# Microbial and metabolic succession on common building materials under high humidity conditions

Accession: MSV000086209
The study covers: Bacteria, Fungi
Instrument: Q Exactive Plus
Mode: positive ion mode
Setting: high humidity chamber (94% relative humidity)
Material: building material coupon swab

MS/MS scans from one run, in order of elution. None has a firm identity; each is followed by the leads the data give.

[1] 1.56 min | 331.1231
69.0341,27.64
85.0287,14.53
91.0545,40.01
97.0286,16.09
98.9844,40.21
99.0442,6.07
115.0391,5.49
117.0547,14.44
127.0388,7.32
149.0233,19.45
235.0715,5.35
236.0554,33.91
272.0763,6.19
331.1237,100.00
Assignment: By mass alone: 117.0547 C5H9O3+, 115.0391 C5H7O3+, 99.0442 C5H7O2+, 97.0286 C5H5O2+, 91.0545 C7H7+, 85.0287 C4H5O2+, 69.0341 C4H5O+. Often a marker: 91.0545 (benzyl or tropylium); isomers are possible.

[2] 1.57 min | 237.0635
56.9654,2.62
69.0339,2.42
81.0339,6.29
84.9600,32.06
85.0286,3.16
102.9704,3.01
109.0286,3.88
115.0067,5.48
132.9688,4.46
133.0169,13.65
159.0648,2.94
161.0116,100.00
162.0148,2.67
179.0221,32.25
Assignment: Reads as calcium adduct ion (CaC7H17O6+). Estimated probability 0.95.

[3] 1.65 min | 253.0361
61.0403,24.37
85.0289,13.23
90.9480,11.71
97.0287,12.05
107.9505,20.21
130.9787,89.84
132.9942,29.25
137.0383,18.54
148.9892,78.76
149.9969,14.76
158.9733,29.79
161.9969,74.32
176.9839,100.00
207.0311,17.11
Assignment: Reads as iron adduct ion (FeC7H17O6+). Estimated probability 0.79.

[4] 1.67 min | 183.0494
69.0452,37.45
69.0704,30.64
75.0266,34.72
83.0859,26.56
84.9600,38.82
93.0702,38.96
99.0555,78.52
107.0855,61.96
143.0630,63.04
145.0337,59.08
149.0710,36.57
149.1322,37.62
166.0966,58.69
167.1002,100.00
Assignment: By mass alone: 107.0855 C8H11+, 93.0702 C7H9+, 69.0704 C5H9+.

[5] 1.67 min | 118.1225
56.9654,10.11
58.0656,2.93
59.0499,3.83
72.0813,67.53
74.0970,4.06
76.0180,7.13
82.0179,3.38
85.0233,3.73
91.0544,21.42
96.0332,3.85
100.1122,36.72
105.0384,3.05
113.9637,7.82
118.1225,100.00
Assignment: [M+H]+ of C6H15NO, probably N,N-Diethylethanolamine, CCN(CC)CCO. Estimated probability 0.73.
Chance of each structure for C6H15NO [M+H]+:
- N,N-Diethylethanolamine, CCN(CC)CCO 0.73
- other 0.27
Peaks:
- 58.0656 C3H8N+
- 59.0499 C3H7O+
- 72.0813 C4H10N+
- 74.0970 C4H12N+
- 100.1122 C6H14N+
- 118.1225 C6H16NO+ (precursor)

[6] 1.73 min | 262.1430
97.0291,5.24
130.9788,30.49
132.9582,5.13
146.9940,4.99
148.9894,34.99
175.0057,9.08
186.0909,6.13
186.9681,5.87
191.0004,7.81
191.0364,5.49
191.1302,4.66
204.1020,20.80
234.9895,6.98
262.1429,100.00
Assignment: Ion formula probably C15H20NO3+.

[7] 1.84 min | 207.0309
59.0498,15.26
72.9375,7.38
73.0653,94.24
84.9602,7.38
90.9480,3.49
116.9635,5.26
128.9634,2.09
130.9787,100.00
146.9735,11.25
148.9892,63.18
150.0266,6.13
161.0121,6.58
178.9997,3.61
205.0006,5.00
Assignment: Reads as iron adduct ion (FeC6H15O4+). Estimated probability 0.92.

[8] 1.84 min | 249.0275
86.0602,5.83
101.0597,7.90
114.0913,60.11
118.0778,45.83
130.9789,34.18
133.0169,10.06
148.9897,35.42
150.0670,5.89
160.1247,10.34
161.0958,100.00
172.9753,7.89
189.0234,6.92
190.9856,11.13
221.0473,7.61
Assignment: By mass alone: 101.0597 C5H9O2+, 86.0602 C4H8NO+.
